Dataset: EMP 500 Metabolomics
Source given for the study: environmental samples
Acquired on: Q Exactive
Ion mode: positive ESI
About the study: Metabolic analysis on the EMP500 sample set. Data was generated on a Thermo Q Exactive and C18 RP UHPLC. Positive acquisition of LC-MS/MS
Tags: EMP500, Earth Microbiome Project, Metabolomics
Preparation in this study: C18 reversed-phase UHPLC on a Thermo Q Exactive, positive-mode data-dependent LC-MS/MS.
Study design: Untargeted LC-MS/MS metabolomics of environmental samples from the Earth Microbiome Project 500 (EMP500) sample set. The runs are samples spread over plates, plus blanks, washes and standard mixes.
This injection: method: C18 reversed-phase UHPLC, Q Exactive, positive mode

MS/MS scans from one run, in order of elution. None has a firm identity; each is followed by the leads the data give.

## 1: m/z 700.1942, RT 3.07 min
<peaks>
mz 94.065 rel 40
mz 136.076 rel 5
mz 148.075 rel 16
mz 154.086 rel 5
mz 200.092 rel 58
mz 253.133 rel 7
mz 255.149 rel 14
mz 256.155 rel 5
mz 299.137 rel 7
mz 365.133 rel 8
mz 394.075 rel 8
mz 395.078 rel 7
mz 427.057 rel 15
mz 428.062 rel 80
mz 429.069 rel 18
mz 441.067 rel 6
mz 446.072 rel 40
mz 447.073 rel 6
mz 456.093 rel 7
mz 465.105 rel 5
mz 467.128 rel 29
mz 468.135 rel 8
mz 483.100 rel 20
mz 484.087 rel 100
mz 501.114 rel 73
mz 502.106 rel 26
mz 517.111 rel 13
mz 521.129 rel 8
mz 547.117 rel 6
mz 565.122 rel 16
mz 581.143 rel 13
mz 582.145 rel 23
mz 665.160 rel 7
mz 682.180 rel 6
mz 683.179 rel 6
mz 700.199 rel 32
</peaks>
Small ions: 154.086 C8H12NO2+, 136.076 C8H10NO+, 94.065 C6H8N+. No confident formula. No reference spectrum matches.

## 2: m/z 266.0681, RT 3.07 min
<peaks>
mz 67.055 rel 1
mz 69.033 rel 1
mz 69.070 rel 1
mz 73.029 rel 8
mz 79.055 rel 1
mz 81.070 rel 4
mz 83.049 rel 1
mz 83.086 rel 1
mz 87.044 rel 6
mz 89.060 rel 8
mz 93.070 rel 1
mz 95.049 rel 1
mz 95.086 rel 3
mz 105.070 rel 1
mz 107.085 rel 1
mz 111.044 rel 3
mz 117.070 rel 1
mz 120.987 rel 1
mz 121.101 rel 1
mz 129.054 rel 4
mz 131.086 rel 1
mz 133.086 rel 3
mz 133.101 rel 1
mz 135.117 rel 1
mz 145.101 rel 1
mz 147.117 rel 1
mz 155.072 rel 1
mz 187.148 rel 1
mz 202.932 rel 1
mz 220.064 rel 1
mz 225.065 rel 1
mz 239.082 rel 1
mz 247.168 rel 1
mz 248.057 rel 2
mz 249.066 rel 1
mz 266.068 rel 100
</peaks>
Losses from the precursor: H2O to 248.057, CH2O2 to 220.064. Small ions: 133.101 C10H13+, 133.086 C6H13O3+, 131.086 C10H11+, 121.101 C9H13+, 117.070 C9H9+, 111.044 C6H7O2+, 107.085 C8H11+, 105.070 C8H9+, 95.086 C7H11+, 95.049 C6H7O+, 93.070 C7H9+, 89.060 C4H9O2+, 87.044 C4H7O2+, 83.086 C6H11+, 83.049 C5H7O+, 81.070 C6H9+, 79.055 C6H7+, 73.029 C3H5O2+, 69.070 C5H9+, 69.033 C4H5O+, 67.055 C5H7+. Candidate ion formulas, none certain: C9H16NO6S+ 0.20. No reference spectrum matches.

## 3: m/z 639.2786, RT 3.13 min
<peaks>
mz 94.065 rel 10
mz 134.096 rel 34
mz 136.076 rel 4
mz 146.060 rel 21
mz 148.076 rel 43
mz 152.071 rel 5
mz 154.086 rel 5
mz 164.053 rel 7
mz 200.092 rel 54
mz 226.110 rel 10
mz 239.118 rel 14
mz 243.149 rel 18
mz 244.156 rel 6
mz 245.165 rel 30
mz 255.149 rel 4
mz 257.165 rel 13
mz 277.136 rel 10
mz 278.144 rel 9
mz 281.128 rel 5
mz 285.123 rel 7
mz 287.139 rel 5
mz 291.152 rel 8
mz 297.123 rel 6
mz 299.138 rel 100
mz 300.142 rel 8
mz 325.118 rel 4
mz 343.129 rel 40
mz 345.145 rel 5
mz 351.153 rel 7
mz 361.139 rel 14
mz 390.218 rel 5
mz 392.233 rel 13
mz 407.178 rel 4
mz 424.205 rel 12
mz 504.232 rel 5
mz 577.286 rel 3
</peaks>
Small ions: 134.096 C9H12N+, 94.065 C6H8N+. No confident formula. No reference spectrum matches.

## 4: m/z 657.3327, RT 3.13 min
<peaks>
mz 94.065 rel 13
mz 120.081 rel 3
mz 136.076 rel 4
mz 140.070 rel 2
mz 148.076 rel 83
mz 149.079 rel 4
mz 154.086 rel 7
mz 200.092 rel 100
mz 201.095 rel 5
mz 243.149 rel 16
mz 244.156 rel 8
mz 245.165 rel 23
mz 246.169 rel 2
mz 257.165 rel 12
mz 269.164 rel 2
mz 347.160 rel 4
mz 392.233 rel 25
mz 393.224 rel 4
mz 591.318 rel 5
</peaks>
Small ions: 154.086 C8H12NO2+, 94.065 C6H8N+. No confident formula. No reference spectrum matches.

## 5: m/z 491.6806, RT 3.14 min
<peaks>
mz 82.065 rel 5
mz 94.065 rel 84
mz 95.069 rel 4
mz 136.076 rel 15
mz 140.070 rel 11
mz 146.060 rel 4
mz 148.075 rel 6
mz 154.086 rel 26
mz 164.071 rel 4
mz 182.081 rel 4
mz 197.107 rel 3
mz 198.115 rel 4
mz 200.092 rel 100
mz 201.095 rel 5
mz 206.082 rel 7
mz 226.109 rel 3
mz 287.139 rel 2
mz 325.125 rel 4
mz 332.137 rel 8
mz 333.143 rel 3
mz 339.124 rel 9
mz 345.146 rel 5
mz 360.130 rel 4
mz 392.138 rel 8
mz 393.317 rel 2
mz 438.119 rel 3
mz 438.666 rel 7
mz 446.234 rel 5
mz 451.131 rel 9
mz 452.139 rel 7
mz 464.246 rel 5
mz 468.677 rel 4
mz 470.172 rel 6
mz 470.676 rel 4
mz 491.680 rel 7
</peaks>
Small ions: 154.086 C8H12NO2+, 136.076 C8H10NO+, 94.065 C6H8N+. No confident formula. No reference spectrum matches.

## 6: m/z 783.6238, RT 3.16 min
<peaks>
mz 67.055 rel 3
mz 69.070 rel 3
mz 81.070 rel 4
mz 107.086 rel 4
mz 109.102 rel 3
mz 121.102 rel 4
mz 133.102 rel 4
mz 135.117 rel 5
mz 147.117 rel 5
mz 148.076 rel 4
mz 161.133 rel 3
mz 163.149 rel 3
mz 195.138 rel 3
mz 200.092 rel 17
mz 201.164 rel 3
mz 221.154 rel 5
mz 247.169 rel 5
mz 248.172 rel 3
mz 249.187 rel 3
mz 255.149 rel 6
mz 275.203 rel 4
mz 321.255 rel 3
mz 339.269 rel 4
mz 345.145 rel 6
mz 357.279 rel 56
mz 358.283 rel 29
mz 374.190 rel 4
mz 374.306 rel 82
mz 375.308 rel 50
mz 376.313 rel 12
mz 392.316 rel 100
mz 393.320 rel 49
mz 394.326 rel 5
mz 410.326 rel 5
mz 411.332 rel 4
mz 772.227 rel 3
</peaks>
Ion formula probably C48H83N2O6+. This ion alone may not settle the call. Confidence 0.66.
Peak assignments: 410.326 C24H44NO4+; 392.316 C24H42NO3+; 374.306 C24H40NO2+; 357.279 C24H37O2+; 345.145 C18H21N2O5+; 255.149 C16H19N2O+; 247.169 C16H23O2+; 221.154 C14H21O2+; 200.092 C9H14NO4+; 148.076 C9H10NO+; 147.117 C11H15+; 135.117 C10H15+; 133.102 C10H13+; 121.102 C9H13+; 81.070 C6H9+

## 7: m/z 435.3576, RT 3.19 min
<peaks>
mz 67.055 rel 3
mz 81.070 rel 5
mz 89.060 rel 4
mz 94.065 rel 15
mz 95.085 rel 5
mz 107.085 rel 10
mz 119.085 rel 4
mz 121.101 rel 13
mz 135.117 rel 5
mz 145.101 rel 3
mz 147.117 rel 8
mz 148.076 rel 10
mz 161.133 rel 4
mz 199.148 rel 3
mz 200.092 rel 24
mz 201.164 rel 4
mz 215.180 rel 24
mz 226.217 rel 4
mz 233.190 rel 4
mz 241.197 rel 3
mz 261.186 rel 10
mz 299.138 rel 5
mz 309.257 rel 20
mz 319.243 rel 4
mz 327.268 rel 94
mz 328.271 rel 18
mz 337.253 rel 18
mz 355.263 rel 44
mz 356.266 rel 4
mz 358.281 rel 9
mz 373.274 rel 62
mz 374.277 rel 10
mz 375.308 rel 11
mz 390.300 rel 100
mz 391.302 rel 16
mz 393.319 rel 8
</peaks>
Ion formula probably C26H47N2O3+. Confidence 0.53.
Peak assignments: 390.300 C24H40NO3+ loss of C2H7N; 327.268 C23H35O+ loss of C3H12N2O2; 309.257 C23H33+ loss of C3H14N2O3; 261.186 C17H25O2+ loss of C9H22N2O; 226.217 C14H28NO+; 215.180 C16H23+; 201.164 C15H21+; 148.076 C9H10NO+; 147.117 C11H15+; 135.117 C10H15+; 121.101 C9H13+; 107.085 C8H11+; 95.085 C7H11+; 94.065 C6H8N+; 81.070 C6H9+

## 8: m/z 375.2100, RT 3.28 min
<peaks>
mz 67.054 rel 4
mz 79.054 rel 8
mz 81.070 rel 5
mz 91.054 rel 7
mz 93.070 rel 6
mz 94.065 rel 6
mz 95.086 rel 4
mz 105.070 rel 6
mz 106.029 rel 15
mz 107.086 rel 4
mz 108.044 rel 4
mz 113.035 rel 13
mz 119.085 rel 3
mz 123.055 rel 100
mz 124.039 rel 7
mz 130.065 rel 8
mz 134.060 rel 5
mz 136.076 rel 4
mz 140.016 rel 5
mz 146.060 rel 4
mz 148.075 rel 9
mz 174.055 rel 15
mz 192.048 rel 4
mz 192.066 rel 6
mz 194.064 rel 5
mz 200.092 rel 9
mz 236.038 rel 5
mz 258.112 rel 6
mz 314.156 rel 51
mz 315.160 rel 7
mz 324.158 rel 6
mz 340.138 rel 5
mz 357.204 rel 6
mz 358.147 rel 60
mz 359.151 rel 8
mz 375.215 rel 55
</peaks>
Small ions: 130.065 C9H8N+, 123.055 C6H7N2O+, 113.035 C4H5N2O2+, 105.070 C8H9+, 94.065 C6H8N+, 93.070 C7H9+, 91.054 C7H7+, 79.054 C6H7+. No confident formula. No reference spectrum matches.
